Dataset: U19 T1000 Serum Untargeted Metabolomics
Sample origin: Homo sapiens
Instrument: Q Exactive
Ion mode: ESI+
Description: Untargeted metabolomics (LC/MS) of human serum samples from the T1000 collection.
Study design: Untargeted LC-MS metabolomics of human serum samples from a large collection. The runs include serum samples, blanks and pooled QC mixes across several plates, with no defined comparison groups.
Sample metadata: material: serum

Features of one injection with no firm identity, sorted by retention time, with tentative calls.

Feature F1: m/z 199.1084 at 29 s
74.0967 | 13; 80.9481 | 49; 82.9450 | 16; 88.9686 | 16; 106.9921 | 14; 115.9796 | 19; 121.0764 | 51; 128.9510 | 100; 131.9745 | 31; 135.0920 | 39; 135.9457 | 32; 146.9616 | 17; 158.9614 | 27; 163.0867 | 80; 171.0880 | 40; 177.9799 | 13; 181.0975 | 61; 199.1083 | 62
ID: C9H15N2O3+; most likely C9H14N2O3 as [M+H]+. No structure assigned. Some main peaks are unassigned, so the spectrum may be mixed.

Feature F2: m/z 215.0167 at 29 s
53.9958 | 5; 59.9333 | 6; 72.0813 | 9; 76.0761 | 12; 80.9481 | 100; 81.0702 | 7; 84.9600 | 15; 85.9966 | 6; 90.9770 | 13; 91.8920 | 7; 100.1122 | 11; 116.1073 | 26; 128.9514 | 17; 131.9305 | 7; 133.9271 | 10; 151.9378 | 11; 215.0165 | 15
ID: Likely inorganic or metal-containing ion.

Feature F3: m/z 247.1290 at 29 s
72.0811 | 100 (C4H10N+); 73.0846 | 7; 80.9482 | 13; 84.0445 | 53 (C4H6NO+); 85.0478 | 4; 86.0966 | 4 (C5H12N+); 118.0864 | 96 (C5H12NO2+); 119.0899 | 4; 129.0032 | 4; 130.0501 | 20 (C5H8NO3+); 156.1022 | 11 (C8H14NO2+); 184.0973 | 23 (C9H14NO3+); 185.1009 | 4; 189.1834 | 4; 191.0417 | 4; 224.9273 | 6; 230.1024 | 22 (C10H16NO5+); 247.1286 | 23 (precursor)
ID: [M+H]+ of C10H18N2O5; best candidate, uncertain: gamma-glutamylvaline, CC(C)C(NC(=O)CCC(N)C(=O)O)C(=O)O. Class: Carboxylic acids and derivatives.
Candidates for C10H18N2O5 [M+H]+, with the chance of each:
- gamma-glutamylvaline, CC(C)C(NC(=O)CCC(N)C(=O)O)C(=O)O, p=69%
- 2-amino-5-[[(1S)-1-carboxybutyl]amino]-5-oxopentanoic acid, CCCC(NC(=O)CCC(N)C(=O)O)C(=O)O, p=4%
- other, p=27%

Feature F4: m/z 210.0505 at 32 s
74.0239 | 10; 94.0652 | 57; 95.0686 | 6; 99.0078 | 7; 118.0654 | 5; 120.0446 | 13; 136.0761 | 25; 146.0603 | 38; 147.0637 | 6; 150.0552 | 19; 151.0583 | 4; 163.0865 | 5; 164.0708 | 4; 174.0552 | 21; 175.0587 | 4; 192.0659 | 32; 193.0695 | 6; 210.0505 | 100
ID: Small ions: 99.0078 C4H3O3+, 74.0239 C2H4NO2+. No formula scored well. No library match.

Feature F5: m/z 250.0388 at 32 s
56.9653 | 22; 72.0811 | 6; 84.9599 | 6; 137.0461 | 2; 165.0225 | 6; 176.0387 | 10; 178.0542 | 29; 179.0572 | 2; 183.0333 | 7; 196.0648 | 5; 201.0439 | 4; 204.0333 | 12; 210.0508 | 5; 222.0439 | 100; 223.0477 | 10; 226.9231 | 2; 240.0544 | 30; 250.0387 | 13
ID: Likely calcium adduct ion: CaC10H12NO4+.

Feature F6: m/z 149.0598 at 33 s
56.0500 | 8; 79.0545 | 37 (C6H7+); 82.0140 | 9; 86.9928 | 7; 93.0700 | 8 (C7H9+); 100.0245 | 27; 103.0544 | 100 (C8H7+); 104.0528 | 11; 104.0576 | 10; 105.0036 | 8; 107.0493 | 49 (C7H7O+); 108.0527 | 6; 110.0089 | 17; 128.0195 | 64; 130.9668 | 8; 131.0495 | 10 (C9H7O+); 133.0320 | 9; 149.0600 | 6 (precursor)
ID: C9H9O2+; most likely C9H8O2 as [M+H]+. No structure assigned.
Candidates, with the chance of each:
- O=C(O)CC(O)c1ccccc1 as [M+H-H2O]+, p=16%
- 3-Isochromanone, O=C1Cc2ccccc2CO1 as [M+H]+, p=3%
- other, p=81%

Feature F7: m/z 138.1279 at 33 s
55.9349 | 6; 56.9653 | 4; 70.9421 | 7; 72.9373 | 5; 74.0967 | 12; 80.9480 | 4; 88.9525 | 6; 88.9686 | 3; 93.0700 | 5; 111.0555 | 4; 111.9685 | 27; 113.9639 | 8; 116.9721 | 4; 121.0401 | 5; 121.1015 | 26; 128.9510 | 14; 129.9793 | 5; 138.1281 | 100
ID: Ion formula C9H16N+; adduct and structure open.

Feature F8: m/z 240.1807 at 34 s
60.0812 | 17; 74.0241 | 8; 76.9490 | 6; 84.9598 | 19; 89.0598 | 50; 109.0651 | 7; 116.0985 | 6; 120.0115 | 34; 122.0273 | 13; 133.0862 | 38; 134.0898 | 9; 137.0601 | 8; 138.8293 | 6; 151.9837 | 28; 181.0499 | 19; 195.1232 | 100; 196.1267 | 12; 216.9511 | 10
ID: Ion formula probably C10H26NO5+.
